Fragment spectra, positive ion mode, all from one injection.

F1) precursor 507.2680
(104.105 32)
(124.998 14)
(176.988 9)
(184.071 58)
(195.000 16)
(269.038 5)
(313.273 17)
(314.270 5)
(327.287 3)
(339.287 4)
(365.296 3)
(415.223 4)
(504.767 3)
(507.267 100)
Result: Fragments with one fitting formula: 104.105 C5H14NO+. Formula candidates: C24H40N2NaO8+, score 0.15. RT = 8.0 min

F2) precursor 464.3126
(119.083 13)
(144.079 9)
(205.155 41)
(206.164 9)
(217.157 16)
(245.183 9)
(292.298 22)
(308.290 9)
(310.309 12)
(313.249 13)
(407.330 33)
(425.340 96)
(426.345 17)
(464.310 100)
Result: Tentative composition C23H47NO6P+. This scan alone may not settle the call. Much of the strong signal is not assigned to this ion. RT = 8.1 min

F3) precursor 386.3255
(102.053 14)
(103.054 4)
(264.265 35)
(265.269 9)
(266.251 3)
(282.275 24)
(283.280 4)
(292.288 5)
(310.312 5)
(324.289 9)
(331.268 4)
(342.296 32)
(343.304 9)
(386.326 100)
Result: Tentative composition C22H44NO4+. RT = 7.9 min

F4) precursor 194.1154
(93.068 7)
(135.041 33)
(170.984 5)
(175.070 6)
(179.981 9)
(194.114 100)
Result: Tentative composition C9H17NNaO2+. Estimated probability 0.62. RT = 8.1 min.
Annotated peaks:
194.114 C9H17NNaO2+ (precursor)
135.041 C6H8NaO2+

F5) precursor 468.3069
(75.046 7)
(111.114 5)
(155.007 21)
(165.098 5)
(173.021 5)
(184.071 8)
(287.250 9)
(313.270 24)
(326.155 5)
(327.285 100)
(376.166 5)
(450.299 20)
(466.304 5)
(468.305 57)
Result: The ion is C22H47NO7P+. RT = 7.8 min

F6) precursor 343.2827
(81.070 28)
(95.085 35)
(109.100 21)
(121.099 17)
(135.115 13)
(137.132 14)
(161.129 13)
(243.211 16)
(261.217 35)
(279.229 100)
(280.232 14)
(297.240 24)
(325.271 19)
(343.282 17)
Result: Likely formula C20H38O4 ([M+H]+, ion C20H39O4+). Class: Fatty Acyls. Estimated probability 0.82. RT = 7.9 min.
Annotated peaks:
343.282 C20H39O4+ (precursor)
325.271 C20H37O3+
297.240 C18H33O3+
279.229 C18H31O2+
243.211 C18H27+
137.132 C10H17+
135.115 C10H15+
109.100 C8H13+
95.085 C7H11+
81.070 C6H9+

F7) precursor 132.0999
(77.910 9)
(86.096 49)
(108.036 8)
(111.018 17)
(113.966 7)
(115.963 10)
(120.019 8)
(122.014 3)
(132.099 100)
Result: Fragments with one fitting formula: 86.096 C5H12N+. RT = 7.8 min

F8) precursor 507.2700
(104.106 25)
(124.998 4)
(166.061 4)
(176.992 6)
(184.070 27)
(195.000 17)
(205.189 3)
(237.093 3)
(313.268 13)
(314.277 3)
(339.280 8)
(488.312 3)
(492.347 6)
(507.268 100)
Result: Fragments with one fitting formula: 104.106 C5H14NO+. RT = 8.0 min

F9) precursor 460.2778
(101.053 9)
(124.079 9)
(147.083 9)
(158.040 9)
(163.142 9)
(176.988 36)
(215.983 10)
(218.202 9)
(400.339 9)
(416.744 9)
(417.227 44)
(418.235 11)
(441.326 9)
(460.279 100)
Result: Tentative composition C21H44NNaO6P+. This scan alone may not settle the call. RT = 7.8 min

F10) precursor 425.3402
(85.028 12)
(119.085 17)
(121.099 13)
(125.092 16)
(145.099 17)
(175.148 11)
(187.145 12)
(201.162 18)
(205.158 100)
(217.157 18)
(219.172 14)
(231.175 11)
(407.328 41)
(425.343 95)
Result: Likely formula C29H44O2 ([M+H]+, ion C29H45O2+). Class: Prenol lipids. Estimated probability 0.74. RT = 8.1 min.
Annotated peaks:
425.343 C29H45O2+ (precursor)
407.328 C29H43O+
231.175 C16H23O+
219.172 C15H23O+
217.157 C15H21O+
205.158 C14H21O+
201.162 C15H21+
175.148 C13H19+
119.085 C9H11+
85.028 C4H5O2+

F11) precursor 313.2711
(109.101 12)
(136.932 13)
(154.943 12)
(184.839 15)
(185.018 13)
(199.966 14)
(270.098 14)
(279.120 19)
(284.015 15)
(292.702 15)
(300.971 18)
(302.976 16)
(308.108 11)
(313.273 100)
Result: Tentative composition C19H37O3+. This ion alone may not settle the call. Much of the strong signal is not assigned to this ion. RT = 8.0 min

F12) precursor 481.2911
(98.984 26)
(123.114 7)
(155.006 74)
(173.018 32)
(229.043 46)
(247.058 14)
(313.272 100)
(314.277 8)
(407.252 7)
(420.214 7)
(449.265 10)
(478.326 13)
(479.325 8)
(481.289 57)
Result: Tentative composition C23H46O8P+. This ion alone may not settle the call. RT = 8.1 min

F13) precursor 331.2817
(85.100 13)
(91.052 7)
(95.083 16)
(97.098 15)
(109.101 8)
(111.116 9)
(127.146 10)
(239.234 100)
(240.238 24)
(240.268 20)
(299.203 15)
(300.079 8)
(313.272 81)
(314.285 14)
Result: Tentatively the lipid MG 16:0 (C19H38O4, [M+H]+). Estimated probability 0.58. RT = 8.2 min.
Annotated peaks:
313.272 C19H37O3+
239.234 C16H31O+
111.116 C8H15+
109.101 C8H13+
85.100 C6H13+

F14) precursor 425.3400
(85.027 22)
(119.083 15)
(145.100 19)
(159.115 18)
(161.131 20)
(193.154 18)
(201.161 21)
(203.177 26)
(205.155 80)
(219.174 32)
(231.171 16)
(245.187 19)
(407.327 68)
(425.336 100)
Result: Tentative composition C29H45O2+. RT = 8.1 min

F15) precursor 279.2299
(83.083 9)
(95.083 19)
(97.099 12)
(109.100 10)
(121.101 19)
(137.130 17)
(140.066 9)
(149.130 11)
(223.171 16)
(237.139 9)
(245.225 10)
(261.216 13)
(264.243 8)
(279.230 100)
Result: Tentative composition C18H31O2+. RT = 7.9 min

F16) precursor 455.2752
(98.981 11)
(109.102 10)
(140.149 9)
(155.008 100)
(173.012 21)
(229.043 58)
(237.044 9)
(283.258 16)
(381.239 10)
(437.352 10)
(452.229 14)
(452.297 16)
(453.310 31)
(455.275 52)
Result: Tentative composition C21H44O8P+. This scan alone may not settle the call. Much of the strong signal is not assigned to this ion. RT = 7.8 min

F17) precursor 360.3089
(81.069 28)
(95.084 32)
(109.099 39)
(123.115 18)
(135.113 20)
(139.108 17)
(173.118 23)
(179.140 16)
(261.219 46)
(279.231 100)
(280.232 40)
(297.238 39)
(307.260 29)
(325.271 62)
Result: Likely formula C20H38O4 ([M+NH4]+, ion C20H42NO4+). Class: Fatty Acyls. Estimated probability 0.90. RT = 7.9 min.
Annotated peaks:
325.271 C20H37O3+
307.260 C20H35O2+
279.231 C18H31O2+
261.219 C18H29O+
173.118 C9H17O3+
123.115 C9H15+
95.084 C7H11+
81.069 C6H9+

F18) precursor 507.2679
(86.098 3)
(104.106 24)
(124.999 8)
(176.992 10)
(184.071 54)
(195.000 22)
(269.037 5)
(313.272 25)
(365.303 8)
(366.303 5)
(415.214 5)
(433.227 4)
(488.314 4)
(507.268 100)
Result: Fragments with one fitting formula: 104.106 C5H14NO+, 86.098 C5H12N+. Formula candidates: C24H40N2NaO8+, score 0.27. RT = 8.0 min

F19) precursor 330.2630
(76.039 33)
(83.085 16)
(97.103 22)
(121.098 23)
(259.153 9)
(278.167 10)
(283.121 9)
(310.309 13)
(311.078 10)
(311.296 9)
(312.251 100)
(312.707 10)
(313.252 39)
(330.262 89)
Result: Likely formula C18H35NO4 ([M+H]+, ion C18H36NO4+). Estimated probability 0.74. RT = 7.8 min.
Annotated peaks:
330.262 C18H36NO4+ (precursor)
312.251 C18H34NO3+
83.085 C6H11+
76.039 C2H6NO2+

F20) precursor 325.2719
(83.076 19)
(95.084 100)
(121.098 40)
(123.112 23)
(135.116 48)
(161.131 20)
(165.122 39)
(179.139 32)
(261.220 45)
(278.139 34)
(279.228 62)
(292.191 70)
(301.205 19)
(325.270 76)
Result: Tentative composition C20H37O3+. Much of the strong signal is not assigned to this ion. RT = 7.9 min

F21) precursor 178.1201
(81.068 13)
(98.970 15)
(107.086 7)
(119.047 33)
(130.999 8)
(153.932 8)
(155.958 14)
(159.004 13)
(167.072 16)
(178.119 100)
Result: Precursor loses C3H9N to 119.047. RT = 8.0 min

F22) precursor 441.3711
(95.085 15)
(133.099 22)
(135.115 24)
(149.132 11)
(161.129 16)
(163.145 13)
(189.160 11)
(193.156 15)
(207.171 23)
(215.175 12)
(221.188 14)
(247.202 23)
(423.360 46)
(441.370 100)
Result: The ion is C30H49O2+. RT = 8.2 min

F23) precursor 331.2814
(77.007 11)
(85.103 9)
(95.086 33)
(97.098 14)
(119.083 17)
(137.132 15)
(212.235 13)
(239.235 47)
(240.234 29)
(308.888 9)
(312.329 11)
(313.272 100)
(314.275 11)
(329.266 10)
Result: Tentative composition C19H39O4+. Estimated probability 0.81. RT = 8.0 min.
Annotated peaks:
313.272 C19H37O3+
239.235 C16H31O+
137.132 C10H17+
95.086 C7H11+

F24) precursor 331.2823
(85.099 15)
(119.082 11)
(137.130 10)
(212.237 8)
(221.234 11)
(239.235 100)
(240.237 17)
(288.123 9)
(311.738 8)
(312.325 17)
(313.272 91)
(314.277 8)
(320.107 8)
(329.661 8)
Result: Likely formula C19H38O4 ([M+H]+, ion C19H39O4+). Estimated probability 0.82. RT = 8.0 min.
Annotated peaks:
313.272 C19H37O3+
239.235 C16H31O+

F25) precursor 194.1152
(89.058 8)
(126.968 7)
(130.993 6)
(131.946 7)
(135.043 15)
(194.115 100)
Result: Tentative composition C11H16NO2+. This scan alone may not settle the call. RT = 8.0 min

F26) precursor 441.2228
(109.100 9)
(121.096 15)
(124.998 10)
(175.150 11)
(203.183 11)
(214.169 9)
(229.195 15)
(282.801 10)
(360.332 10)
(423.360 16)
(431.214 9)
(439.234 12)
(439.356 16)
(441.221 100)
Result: Tentative composition C24H34NaO6+. This scan alone may not settle the call. RT = 8.1 min

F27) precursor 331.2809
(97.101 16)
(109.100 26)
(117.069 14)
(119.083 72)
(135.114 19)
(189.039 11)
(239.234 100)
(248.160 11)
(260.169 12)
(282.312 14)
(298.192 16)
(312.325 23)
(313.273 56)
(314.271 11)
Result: Likely formula C19H38O4 ([M+H]+, ion C19H39O4+). This scan alone may not settle the call. Estimated probability 0.77. RT = 8.0 min.
Annotated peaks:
313.273 C19H37O3+
239.234 C16H31O+
117.069 C9H9+
109.100 C8H13+
97.101 C7H13+

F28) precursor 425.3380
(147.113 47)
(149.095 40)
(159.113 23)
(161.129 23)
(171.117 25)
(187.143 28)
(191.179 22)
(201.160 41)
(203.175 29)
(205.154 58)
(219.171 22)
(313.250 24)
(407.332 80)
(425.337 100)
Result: The ion is C29H45O2+. This scan alone may not settle the call. Much of the strong signal is not assigned to this ion. RT = 8.1 min

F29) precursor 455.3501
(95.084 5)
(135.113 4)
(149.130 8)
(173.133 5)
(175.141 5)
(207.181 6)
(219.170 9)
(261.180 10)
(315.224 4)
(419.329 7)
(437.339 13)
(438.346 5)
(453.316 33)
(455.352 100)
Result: Tentative composition C30H47O3+. RT = 8.0 min

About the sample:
Organism or sample type: Mus musculus
Instrument: maXis
Preparation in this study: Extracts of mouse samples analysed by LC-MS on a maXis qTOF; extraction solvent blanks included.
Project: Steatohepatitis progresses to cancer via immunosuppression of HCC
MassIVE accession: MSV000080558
